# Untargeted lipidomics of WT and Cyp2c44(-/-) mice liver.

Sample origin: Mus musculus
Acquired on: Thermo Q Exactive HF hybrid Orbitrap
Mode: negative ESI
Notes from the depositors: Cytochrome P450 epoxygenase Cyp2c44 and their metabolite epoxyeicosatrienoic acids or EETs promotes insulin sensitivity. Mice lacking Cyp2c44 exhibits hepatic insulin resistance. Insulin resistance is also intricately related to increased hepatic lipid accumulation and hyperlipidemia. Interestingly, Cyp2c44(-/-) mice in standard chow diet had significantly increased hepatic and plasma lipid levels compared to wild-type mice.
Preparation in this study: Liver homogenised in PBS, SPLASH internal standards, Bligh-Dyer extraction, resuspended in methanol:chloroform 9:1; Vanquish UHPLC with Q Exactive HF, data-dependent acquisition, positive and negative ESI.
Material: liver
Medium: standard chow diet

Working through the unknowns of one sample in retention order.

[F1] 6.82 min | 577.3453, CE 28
277.123: 100%
577.344: 78% = C29H54ClN2O5S- precursor
146.083: 27% = C6H12NO3-
217.120: 14% = C9H17N2O4-
541.368: 11% = C29H53N2O5S-
61.988: 8%
533.495: 7%
130.033: 6% = C5H8NOS-
281.249: 6% = C18H33O2-
Call: Likely formula C29H54N2O5S ([M+Cl]-, ion C29H54ClN2O5S-). This ion alone may not settle the call. Confidence 0.76.

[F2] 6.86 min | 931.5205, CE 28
931.520: 100% = C47H80O16P- precursor
241.012: 33% = C6H10O8P-
283.265: 26% = C18H35O2-
78.959: 13% = O3P-
152.996: 8% = C3H6O5P-
155.108: 6% = C9H15O2-
269.191: 6% = C19H25O-
349.202: 3% = C20H29O5-
419.257: 3% = C21H40O6P-
84.021: 3%
137.097: 3% = C9H13O-
96.970: 3% = H2O4P-
221.118: 3% = C13H17O3-
331.193: 3% = C20H27O4-
Call: Likely formula C47H81O16P ([M-H]-, ion C47H80O16P-). Confidence 0.80.
Possible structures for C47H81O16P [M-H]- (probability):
  CCC=CCC(O)C=CC1C2CC(OO2)C1CC=CCCCC(=O)OC(COC(=O)CCCCCCCCCCCCCCCCC)COP(=O)(O)OC1C(O)C(O)C(O)C(O)C1O, p=0.06
  other, p=0.94

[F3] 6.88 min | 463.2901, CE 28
96.960: 100% = HO4S-
463.290: 90% = C27H43O4S- precursor
419.354: 14%
Call: Ion formula probably C27H43O4S-. Confidence 0.50.
Possible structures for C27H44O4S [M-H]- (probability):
  cholesta-5,7-dien-3beta-ol 3-sulfate, CC(C)CCCC(C)C1CCC2C3=CC=C4CC(OS(=O)(=O)O)CCC4(C)C3CCC21C, p=0.30
  Vitamin D3 sulfoconjugate, C=C1CCC(OS(=O)(=O)O)CC1=CC=C1CCCC2(C)C1CCC2C(C)CCCC(C)C, p=0.07
  other, p=0.63

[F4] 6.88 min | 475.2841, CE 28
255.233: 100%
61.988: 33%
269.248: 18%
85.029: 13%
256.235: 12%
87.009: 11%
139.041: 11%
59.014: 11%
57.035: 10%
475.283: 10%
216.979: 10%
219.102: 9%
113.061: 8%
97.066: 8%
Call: By mass alone: 139.041 C7H7O3-, 113.061 C6H9O2-, 97.066 C6H9O-, 87.009 C3H3O3-, 85.029 C4H5O2-, 59.014 C2H3O2-, 57.035 C3H5O-.

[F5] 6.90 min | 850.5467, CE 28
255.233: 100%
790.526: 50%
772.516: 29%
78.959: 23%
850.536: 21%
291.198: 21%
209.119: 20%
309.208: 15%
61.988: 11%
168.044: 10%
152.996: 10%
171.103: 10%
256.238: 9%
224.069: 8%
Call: Mass differences fit C2H4O2 to 790.526. By mass alone: 171.103 C9H15O3-.

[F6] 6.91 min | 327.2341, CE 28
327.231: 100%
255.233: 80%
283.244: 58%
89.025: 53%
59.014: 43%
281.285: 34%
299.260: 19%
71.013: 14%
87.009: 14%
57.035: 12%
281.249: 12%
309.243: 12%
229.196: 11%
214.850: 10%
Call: Mass differences fit CO2 to 283.244. By mass alone: 89.025 C3H5O3-, 87.009 C3H3O3-, 59.014 C2H3O2-, 57.035 C3H5O-. Possible markers: 89.025 (lactate). The spectrum may be mixed.

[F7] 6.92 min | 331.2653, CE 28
331.265: 100% = C22H35O2- precursor
59.014: 3% = C2H3O2-
287.275: 3% = C21H35-
87.009: 1%
83.050: 1% = C5H7O-
233.228: 1% = C17H29-
313.254: 1% = C22H33O-
Call: A weak lead: FA 22:4, C22H36O2, [M-H]-. Confidence 0.55.

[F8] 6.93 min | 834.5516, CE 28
774.530: 100% = C41H77NO10P-
311.224: 81% = C18H31O4-
255.233: 70% = C16H31O2-
293.213: 25% = C18H29O3-
834.549: 19% = C43H81NO12P- precursor
775.535: 17%
171.103: 10% = C9H15O3-
193.124: 7% = C12H17O2-
168.043: 6% = C4H11NO4P-
211.134: 6% = C12H19O3-
312.227: 6%
78.959: 5% = O3P-
256.237: 5%
480.310: 4% = C23H47NO7P-
Call: Likely the lipid PC 34:2;O2 (C42H80NO10P, [M+HCOO]-). Confidence 0.90.

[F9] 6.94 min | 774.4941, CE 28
267.197: 100% = C16H27O3-
774.496: 59% = C40H73NO11P- precursor
293.177: 56% = C17H25O4-
283.265: 30% = C18H35O2-
311.187: 28% = C17H27O5-
78.959: 12% = O3P-
196.038: 11% = C5H11NO5P-
237.186: 9% = C15H25O2-
140.012: 8% = C2H7NO4P-
255.233: 7% = C16H31O2-
311.224: 7% = C18H31O4-
249.187: 7% = C16H25O2-
61.988: 6%
152.996: 6% = C3H6O5P-
Call: Ion formula probably C40H73NO11P-.

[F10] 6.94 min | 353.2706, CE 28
255.233: 100% = C16H31O2-
281.249: 28% = C18H33O2-
353.270: 26% = C21H37O4- precursor
89.025: 18% = C3H5O3-
115.040: 8% = C5H7O3-
256.237: 5%
Call: Ion formula probably C21H37O4-. Confidence 0.67.

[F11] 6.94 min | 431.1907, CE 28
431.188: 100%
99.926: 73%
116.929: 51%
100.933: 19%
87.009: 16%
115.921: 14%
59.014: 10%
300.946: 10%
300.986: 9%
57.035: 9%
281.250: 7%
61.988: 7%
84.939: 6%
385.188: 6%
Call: By mass alone: 87.009 C3H3O3-, 59.014 C2H3O2-, 57.035 C3H5O-.

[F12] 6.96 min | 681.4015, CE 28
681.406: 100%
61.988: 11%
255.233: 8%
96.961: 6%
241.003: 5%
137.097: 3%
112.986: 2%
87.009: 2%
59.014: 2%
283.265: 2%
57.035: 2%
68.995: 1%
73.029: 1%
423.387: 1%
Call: By mass alone: 137.097 C9H13O-, 87.009 C3H3O3-, 59.014 C2H3O2-, 57.035 C3H5O-.

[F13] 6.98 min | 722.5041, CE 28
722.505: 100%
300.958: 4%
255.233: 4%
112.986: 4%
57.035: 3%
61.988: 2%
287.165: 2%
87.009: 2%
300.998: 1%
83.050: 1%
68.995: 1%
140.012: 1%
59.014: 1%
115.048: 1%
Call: By mass alone: 87.009 C3H3O3-, 59.014 C2H3O2-, 57.035 C3H5O-.

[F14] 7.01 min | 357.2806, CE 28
357.281: 100% = C24H37O2- precursor
59.014: 3% = C2H3O2-
313.291: 3% = C23H37-
87.009: 1%
75.008: 1%
279.234: 1% = C18H31O2-
213.173: 1%
118.927: 1%
209.155: 1% = C13H21O2-
117.929: 1%
57.035: 1% = C3H5O-
Call: A weak lead: FA 24:5, C24H38O2, [M-H]-. Confidence 0.64.

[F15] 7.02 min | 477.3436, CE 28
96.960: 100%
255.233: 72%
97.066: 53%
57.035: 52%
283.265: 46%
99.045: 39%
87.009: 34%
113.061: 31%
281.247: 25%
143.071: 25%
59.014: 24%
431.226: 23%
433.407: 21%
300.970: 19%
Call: By mass alone: 113.061 C6H9O2-, 99.045 C5H7O2-, 97.066 C6H9O-, 87.009 C3H3O3-, 59.014 C2H3O2-, 57.035 C3H5O-.

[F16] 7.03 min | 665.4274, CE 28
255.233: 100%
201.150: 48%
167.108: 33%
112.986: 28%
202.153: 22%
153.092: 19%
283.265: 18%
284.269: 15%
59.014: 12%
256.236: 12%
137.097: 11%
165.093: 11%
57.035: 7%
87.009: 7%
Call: By mass alone: 165.093 C10H13O2-, 137.097 C9H13O-, 87.009 C3H3O3-, 59.014 C2H3O2-, 57.035 C3H5O-.

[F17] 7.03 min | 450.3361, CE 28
450.336: 100% = C23H49NO5P- precursor
78.959: 19% = O3P-
140.012: 15% = C2H7NO4P-
389.284: 13% = C21H42O4P-
255.233: 5% = C16H31O2-
407.394: 4%
50.038: 2%
213.264: 2%
50.041: 1%
390.285: 1%
407.298: 1%
409.371: 1%
300.956: 1%
87.009: 1%
Call: Likely formula C23H50NO5P ([M-H]-, ion C23H49NO5P-). Confidence 0.80.
Possible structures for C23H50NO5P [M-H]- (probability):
  CCCCCCCCCCCCCCCCCCC(CO)COP(=O)(O)OCCN (in silico), p=0.06
  2-aminoethyl 3-octadecoxypropyl hydrogen phosphate, CCCCCCCCCCCCCCCCCCOCCCOP(=O)(O)OCCN, p=0.05
  other, p=0.89

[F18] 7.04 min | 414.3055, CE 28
414.306: 100% = C23H44NO3S- precursor
148.044: 49% = C5H10NO2S-
366.303: 19% = C22H40NO3-
308.297: 17% = C20H38NO-
322.313: 15% = C21H40NO-
87.009: 7% = C3H3O3-
59.014: 6% = C2H3O2-
57.035: 4% = C3H5O-
143.072: 3% = C7H11O3-
99.045: 3% = C5H7O2-
300.972: 2%
370.317: 2% = C22H44NOS-
97.066: 2% = C6H9O-
159.894: 2%
Call: Likely N-Stearoyl Methionine, CCCCCCCCCCCCCCCCCC(=O)NC(CCSC)C(=O)O or a close isomer (C23H45NO3S, [M-H]-). Confidence 0.87.
Possible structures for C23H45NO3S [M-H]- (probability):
  N-Stearoyl Methionine, CCCCCCCCCCCCCCCCCC(=O)NC(CCSC)C(=O)O, p=0.87
  other, p=0.13

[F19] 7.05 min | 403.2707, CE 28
357.281: 100%
101.025: 96% = C4H5O3-
339.255: 66% = C20H35O4-
87.009: 24% = C3H3O3-
59.014: 17% = C2H3O2-
73.029: 17% = C3H5O2-
300.978: 15%
57.035: 14% = C3H5O-
97.066: 11% = C6H9O-
143.072: 10% = C7H11O3-
357.196: 10%
311.260: 9% = C19H35O3-
113.061: 9% = C6H9O2-
300.936: 7%
Call: Ion formula probably C21H39O7-. Confidence 0.81.

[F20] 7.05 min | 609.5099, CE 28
609.511: 100% = C37H69O6- precursor
355.159: 50%
59.014: 13% = C2H3O2-
116.929: 11%
57.035: 10% = C3H5O-
87.009: 9% = C3H3O3-
73.029: 9% = C3H5O2-
591.500: 9% = C37H67O5-
549.452: 7% = C34H61O5-
437.402: 7% = C28H53O3-
255.234: 6% = C16H31O2-
465.431: 6% = C30H57O3-
143.072: 5% = C7H11O3-
551.467: 5% = C34H63O5-
Call: Ion formula probably C37H69O6-. This ion alone may not settle the call. Confidence 0.87.

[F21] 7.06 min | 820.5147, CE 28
820.513: 100% = C45H75NO10P- precursor
281.249: 83% = C18H33O2-
255.234: 25% = C16H31O2-
359.224: 18% = C22H31O4-
78.959: 15% = O3P-
152.996: 11% = C3H6O5P-
140.012: 11% = C2H7NO4P-
283.265: 8% = C18H35O2-
282.252: 8%
59.014: 7% = C2H3O2-
196.038: 6% = C5H11NO5P-
478.297: 5% = C30H40NO4-
83.050: 5% = C5H7O-
57.035: 5% = C3H5O-
Call: Likely the lipid PE 40:7;O2 (C45H76NO10P, [M-H]-). Confidence 0.78.

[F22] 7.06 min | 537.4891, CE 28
312.300: 100%
479.411: 52% = C30H55O4-
281.249: 42% = C18H33O2-
311.296: 40% = C20H39O2-
519.443: 30%
255.233: 23% = C16H31O2-
493.464: 20% = C32H61O3-
475.453: 15% = C32H59O2-
212.922: 9%
224.068: 9%
501.429: 8%
78.959: 7%
480.414: 7%
491.448: 7% = C32H59O3-
Call: Ion formula C34H65O4-; adduct and structure open. Likely class: Fatty Acyls. Confidence 0.93. The spectrum may be mixed.

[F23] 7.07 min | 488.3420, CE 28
488.342: 100% = C26H50NO5S- precursor
124.008: 8% = C2H6NO3S-
152.002: 4% = C3H6NO4S-
106.981: 2% = C2H3O3S-
87.009: 1% = C3H3O3-
80.965: 1% = HO3S-
79.957: 1%
122.084: 1%
59.014: 1% = C2H3O2-
Call: A weak lead: FA 24:1;O amide of taurine, C26H51NO5S, [M-H]-. Confidence 0.63.

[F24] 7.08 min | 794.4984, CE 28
255.233: 100% = C16H31O2-
794.497: 95% = C43H73NO10P- precursor
359.224: 17% = C22H31O4-
140.012: 11% = C2H7NO4P-
196.038: 10% = C5H11NO5P-
78.959: 10% = O3P-
193.124: 8% = C12H17O2-
59.014: 7% = C2H3O2-
452.278: 7% = C21H43NO7P-
256.237: 6%
283.265: 6% = C18H35O2-
97.030: 5% = C5H5O2-
341.213: 5% = C22H29O3-
57.035: 5% = C3H5O-
Call: Likely formula C43H74NO10P ([M-H]-, ion C43H73NO10P-). Likely class: Glycerophospholipids. Confidence 0.96.

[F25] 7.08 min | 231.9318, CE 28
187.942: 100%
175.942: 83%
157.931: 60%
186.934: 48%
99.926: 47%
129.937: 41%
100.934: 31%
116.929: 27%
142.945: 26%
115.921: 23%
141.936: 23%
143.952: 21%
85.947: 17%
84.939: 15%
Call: Reads as inorganic or metal-containing ion. Confidence 0.80.

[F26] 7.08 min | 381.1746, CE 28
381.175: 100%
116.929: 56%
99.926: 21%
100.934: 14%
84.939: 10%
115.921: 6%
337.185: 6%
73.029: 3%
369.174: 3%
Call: Likely chromium adduct ion: CrC18H33O5-. Confidence 0.50.

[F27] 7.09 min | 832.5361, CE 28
255.233: 100% = C16H31O2-
772.515: 99% = C41H75NO10P-
291.197: 55% = C18H27O3-
209.119: 43% = C12H17O3-
832.529: 32% = C43H79NO12P- precursor
319.228: 28% = C20H31O3-
309.208: 24% = C18H29O4-
798.532: 20%
281.250: 17% = C18H33O2-
773.518: 15%
786.532: 13% = C42H77NO10P-
347.260: 13% = C22H35O3-
78.959: 12% = O3P-
283.265: 12% = C18H35O2-
Call: Ion formula probably C43H79NO12P-. Confidence 0.78.

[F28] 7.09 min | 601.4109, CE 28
601.411: 100% = C36H57O7- precursor
75.008: 35% = C2H3O3-
85.029: 23% = C4H5O2-
113.025: 17% = C5H5O3-
71.013: 14% = C3H3O2-
59.014: 8% = C2H3O2-
255.233: 7% = C16H31O2-
87.009: 6% = C3H3O3-
57.035: 4% = C3H5O-
72.993: 3% = C2HO3-
99.009: 2% = C4H3O3-
95.014: 2% = C5H3O2-
277.123: 2% = C19H17O2-
300.965: 1%
Call: Ion formula probably C36H57O7-. Confidence 0.63.

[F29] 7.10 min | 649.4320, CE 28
255.233: 100% = C16H31O2-
57.035: 24% = C3H5O-
59.014: 20% = C2H3O2-
87.009: 19% = C3H3O3-
78.959: 17%
631.531: 13%
99.046: 10% = C5H7O2-
207.140: 10% = C13H19O2-
587.538: 9%
357.091: 9%
605.541: 8%
563.508: 8%
85.030: 8% = C4H5O2-
519.516: 8%
Call: Ion formula probably C37H61O9-. This scan alone may not settle the call. Confidence 0.79.
